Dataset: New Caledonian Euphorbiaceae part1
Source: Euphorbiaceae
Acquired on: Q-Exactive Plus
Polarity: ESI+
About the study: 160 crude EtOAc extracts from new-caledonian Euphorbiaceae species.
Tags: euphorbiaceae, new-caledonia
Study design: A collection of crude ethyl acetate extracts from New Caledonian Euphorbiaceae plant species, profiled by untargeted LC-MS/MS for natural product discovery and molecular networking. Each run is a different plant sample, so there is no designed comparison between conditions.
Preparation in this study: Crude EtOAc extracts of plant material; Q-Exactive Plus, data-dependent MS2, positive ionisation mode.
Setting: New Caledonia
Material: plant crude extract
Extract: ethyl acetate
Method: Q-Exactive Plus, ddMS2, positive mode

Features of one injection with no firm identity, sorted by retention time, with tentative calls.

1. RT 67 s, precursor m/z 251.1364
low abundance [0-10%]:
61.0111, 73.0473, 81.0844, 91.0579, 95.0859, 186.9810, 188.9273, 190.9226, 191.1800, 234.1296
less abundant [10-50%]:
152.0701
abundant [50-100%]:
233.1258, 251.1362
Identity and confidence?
No formula scored well. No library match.

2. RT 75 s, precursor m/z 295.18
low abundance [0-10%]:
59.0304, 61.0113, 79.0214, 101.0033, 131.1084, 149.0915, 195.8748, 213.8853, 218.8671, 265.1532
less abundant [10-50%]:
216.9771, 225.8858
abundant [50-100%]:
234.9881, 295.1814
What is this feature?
Reads as inorganic or metal-containing ion.

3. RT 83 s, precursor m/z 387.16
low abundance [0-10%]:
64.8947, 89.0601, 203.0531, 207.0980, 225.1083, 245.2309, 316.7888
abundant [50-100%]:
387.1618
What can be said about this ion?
Fragments with one fitting formula: 89.0601 C4H9O2+. No formula scored well. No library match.

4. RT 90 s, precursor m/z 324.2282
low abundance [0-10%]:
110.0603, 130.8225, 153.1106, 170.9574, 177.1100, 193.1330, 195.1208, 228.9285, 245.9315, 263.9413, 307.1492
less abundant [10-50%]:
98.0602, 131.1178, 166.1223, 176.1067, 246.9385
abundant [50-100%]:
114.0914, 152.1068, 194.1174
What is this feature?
Fragments with one fitting formula: 152.1068 C9H14NO+, 131.1178 C6H15N2O+, 114.0914 C6H12NO+. No formula scored well. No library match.

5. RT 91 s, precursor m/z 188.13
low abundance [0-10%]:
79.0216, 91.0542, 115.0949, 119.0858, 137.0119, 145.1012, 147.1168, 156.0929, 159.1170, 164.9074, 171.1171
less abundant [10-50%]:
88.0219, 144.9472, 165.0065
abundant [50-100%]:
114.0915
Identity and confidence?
Fragments with one fitting formula: 114.0915 C6H12NO+. No formula scored well. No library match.

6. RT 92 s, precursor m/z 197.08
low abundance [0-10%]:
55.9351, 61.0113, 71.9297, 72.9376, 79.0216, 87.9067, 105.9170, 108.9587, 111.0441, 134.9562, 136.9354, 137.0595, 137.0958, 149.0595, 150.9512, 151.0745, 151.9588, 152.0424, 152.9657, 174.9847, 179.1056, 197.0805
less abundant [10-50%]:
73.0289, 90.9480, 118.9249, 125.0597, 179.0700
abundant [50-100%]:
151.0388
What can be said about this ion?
Fragments with one fitting formula: 151.0388 C8H7O3+, 125.0597 C7H9O2+, 73.0289 C3H5O2+. No formula scored well. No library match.

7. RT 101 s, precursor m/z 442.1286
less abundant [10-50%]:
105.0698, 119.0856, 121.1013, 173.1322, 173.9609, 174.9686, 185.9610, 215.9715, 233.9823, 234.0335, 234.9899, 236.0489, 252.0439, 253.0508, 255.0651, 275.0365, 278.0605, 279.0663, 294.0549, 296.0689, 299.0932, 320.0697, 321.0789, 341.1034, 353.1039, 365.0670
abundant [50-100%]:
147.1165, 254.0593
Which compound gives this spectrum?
Fragments with one fitting formula: 173.1322 C13H17+, 147.1165 C11H15+, 119.0856 C9H11+. No formula scored well. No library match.

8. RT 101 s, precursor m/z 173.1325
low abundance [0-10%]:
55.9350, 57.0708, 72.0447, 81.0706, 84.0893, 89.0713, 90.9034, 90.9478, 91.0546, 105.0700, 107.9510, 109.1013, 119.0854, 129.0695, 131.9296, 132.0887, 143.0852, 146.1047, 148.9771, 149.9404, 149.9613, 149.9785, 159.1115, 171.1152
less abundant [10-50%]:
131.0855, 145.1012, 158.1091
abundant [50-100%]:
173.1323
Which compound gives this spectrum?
Fragments with one fitting formula: 131.0855 C10H11+, 119.0854 C9H11+, 105.0700 C8H9+. No formula scored well. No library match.

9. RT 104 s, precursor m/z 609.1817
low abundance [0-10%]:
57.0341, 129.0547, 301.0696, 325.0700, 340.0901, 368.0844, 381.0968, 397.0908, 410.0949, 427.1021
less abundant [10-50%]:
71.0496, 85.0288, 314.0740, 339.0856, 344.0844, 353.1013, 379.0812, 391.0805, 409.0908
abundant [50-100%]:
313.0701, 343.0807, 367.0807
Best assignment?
Fragments with one fitting formula: 85.0288 C4H5O2+, 71.0496 C4H7O+. No formula scored well. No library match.

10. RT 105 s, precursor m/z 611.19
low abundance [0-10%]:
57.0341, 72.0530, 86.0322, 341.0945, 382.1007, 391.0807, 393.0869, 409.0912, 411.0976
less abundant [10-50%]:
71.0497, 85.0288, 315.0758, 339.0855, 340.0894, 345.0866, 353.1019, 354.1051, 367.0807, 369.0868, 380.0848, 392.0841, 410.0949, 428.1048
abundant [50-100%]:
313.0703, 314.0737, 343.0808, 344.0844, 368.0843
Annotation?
Fragments with one fitting formula: 85.0288 C4H5O2+, 71.0497 C4H7O+. No formula scored well. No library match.

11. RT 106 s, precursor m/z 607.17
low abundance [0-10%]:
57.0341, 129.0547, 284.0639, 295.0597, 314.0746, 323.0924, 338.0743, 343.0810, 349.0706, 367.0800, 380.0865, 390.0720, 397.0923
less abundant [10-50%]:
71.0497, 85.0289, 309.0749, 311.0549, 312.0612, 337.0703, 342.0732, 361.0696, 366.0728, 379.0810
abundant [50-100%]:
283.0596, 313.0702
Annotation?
Fragments with one fitting formula: 85.0289 C4H5O2+, 71.0497 C4H7O+, 57.0341 C3H5O+. No formula scored well. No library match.

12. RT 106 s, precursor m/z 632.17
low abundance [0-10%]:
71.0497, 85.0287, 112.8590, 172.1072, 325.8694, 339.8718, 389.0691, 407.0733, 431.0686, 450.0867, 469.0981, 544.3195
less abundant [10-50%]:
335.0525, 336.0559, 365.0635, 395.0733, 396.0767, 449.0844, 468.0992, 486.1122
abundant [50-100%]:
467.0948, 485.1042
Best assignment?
Fragments with one fitting formula: 85.0287 C4H5O2+. No formula scored well. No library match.

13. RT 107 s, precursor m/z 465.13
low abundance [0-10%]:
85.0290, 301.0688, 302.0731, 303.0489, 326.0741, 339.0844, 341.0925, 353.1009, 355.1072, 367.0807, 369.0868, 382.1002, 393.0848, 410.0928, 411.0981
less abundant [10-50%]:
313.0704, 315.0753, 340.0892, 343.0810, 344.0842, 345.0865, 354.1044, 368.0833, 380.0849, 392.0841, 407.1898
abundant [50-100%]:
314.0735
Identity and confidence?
Ion formula probably C22H23O11+. The selected precursor is its M+2 isotope peak.

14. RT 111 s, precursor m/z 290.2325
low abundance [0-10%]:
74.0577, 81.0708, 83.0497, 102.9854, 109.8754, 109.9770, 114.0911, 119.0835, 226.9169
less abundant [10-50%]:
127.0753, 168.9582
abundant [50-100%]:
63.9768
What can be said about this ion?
Fragments with one fitting formula: 114.0911 C6H12NO+, 83.0497 C5H7O+. No formula scored well. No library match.

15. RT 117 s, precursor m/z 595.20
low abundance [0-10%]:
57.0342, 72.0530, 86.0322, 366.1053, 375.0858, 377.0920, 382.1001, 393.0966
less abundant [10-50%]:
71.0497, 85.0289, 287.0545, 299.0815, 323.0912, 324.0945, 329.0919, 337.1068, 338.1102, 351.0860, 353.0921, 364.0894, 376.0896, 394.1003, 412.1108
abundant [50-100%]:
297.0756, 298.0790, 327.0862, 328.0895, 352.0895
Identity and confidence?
Fragments with one fitting formula: 85.0289 C4H5O2+, 71.0497 C4H7O+. No formula scored well. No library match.
